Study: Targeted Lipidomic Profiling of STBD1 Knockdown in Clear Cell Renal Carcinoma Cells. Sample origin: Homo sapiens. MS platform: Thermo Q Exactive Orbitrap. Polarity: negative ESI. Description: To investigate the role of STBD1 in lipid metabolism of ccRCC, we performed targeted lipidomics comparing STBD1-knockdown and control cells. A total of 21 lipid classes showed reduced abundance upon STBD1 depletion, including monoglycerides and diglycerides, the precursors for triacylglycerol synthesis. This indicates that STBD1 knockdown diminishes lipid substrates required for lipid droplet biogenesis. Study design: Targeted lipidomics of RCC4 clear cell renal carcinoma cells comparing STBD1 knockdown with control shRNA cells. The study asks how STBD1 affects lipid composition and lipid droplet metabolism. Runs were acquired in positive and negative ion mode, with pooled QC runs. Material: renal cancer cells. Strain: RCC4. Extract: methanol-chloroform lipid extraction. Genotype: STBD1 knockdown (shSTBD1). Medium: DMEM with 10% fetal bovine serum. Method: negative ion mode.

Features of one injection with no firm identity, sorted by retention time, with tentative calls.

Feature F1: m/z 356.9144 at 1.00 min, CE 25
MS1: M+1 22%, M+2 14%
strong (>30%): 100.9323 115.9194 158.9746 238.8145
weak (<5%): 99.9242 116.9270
Reads as inorganic or metal-containing ion. Estimated probability 0.80.

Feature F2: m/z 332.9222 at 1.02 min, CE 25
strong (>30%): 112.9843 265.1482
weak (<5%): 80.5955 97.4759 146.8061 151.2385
Reads as inorganic or metal-containing ion. This scan alone may not settle the call. Estimated probability 0.78. The spectrum may be mixed.

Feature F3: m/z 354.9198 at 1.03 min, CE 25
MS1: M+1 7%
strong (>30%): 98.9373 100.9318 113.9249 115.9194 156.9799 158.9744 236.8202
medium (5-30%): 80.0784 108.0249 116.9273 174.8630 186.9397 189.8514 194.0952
Reads as inorganic or metal-containing ion. Estimated probability 0.80.

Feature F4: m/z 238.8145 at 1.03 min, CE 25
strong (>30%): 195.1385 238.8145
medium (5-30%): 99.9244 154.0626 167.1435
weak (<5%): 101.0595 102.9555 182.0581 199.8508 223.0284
Reads as inorganic or metal-containing ion. This scan alone may not settle the call. Estimated probability 0.78. The spectrum may be mixed.

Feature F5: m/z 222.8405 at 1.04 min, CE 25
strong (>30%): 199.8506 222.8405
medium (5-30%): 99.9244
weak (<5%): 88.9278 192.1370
Reads as inorganic or metal-containing ion. Estimated probability 0.65.

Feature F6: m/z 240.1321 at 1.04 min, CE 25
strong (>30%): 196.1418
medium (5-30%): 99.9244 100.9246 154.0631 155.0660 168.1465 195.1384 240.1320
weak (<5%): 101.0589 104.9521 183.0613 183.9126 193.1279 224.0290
Tentative composition C13H19O4-. The selected precursor is its M+1 isotope peak.

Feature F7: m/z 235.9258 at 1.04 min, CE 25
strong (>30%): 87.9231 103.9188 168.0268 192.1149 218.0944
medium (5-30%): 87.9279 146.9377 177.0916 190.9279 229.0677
Reads as inorganic or metal-containing ion. This scan alone may not settle the call. Estimated probability 0.78. The spectrum may be mixed.

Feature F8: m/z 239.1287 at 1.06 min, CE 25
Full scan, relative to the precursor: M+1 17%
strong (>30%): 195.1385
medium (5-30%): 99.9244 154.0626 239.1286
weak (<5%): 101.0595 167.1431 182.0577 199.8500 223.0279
Ion C13H19O4-, likely [M-H]- of C13H20O4; structure open. This scan alone may not settle the call. Estimated probability 0.79.
Possible structures for C13H20O4 [M-H]- (probability): 2-heptyl-4-methyl-5-oxo-2H-furan-3-carboxylic acid, CCCCCCCC1OC(=O)C(C)=C1C(=O)O 25% | 4-heptyl-3,3a,4,6a-tetrahydrofuro[2,3-c]furan-2,6-dione, CCCCCCCC1OC(=O)C2OC(=O)CC12 6% | not listed 69%
Peak assignments: 239.1286 = C13H19O4- precursor | 195.1385 = C12H19O2- | 167.1431 = C11H19O- | 154.0626 = C8H10O3-•

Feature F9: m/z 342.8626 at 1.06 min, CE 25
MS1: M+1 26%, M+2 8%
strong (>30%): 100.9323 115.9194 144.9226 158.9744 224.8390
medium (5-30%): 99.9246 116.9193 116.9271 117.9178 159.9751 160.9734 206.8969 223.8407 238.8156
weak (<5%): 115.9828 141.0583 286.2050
Reads as inorganic or metal-containing ion. Estimated probability 0.80.

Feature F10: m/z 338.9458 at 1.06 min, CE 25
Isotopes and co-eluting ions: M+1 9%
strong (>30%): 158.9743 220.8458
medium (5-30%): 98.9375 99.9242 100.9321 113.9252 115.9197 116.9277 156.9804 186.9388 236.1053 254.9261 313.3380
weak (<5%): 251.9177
Reads as inorganic or metal-containing ion. Estimated probability 0.80.

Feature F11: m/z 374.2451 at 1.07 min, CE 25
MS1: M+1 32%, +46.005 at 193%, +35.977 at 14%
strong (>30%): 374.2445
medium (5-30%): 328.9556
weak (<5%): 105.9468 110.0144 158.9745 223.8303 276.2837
Tentative composition C21H32N3O3-. This ion alone may not settle the call.

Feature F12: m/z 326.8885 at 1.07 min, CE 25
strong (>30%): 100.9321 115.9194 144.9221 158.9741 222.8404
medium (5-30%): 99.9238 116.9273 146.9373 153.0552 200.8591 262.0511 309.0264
Reads as inorganic or metal-containing ion. Estimated probability 0.80.

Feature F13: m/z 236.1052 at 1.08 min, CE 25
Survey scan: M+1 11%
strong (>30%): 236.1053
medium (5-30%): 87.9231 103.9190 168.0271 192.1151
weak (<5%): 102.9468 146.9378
Reads as inorganic or metal-containing ion. Estimated probability 0.80.

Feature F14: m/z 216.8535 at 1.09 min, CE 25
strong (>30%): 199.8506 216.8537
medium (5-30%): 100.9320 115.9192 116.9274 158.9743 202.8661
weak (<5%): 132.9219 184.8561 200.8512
Reads as inorganic or metal-containing ion. Estimated probability 0.80.

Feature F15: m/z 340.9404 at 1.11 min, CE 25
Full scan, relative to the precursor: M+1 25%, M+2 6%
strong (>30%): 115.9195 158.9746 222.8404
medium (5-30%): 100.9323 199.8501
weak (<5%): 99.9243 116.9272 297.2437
Reads as inorganic or metal-containing ion. Estimated probability 0.80.

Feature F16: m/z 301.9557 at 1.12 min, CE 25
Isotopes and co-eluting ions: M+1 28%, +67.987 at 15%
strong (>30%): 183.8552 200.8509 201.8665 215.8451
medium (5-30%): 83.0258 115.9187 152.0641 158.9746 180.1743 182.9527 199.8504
Reads as inorganic or metal-containing ion. Estimated probability 0.80.

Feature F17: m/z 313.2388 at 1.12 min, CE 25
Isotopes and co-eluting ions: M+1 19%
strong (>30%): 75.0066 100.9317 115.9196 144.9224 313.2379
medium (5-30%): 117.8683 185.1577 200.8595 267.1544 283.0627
Tentative composition C18H33O4-. This scan alone may not settle the call. Much of the strong signal is not assigned to this ion.

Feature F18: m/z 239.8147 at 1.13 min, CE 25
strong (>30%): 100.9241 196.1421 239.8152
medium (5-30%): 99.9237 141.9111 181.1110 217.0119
Reads as inorganic or metal-containing ion. Estimated probability 0.80.

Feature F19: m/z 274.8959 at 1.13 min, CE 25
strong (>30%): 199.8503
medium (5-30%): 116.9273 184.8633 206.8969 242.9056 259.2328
Reads as inorganic or metal-containing ion. Estimated probability 0.80.

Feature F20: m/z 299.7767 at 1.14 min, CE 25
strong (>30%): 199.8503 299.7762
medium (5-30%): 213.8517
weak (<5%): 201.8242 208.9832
Reads as inorganic or metal-containing ion. Estimated probability 0.65.

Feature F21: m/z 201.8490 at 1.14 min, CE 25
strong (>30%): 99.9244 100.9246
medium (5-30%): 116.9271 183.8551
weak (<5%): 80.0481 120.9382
Reads as inorganic or metal-containing ion. Estimated probability 0.80. The spectrum may be mixed.

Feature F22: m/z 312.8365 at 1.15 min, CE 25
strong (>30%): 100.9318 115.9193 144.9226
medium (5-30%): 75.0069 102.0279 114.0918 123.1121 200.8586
Reads as inorganic or metal-containing ion. Estimated probability 0.80. The spectrum may be mixed.

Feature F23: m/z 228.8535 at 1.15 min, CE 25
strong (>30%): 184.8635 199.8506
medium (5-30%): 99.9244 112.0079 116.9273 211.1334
Reads as inorganic or metal-containing ion. Estimated probability 0.80. The spectrum may be mixed.

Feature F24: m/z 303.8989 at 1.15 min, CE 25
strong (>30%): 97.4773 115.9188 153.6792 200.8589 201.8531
Reads as inorganic or metal-containing ion. This scan alone may not settle the call. Estimated probability 0.78.

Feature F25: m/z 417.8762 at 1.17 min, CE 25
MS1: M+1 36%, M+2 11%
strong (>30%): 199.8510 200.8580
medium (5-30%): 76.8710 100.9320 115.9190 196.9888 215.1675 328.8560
Reads as inorganic or metal-containing ion. Estimated probability 0.65.
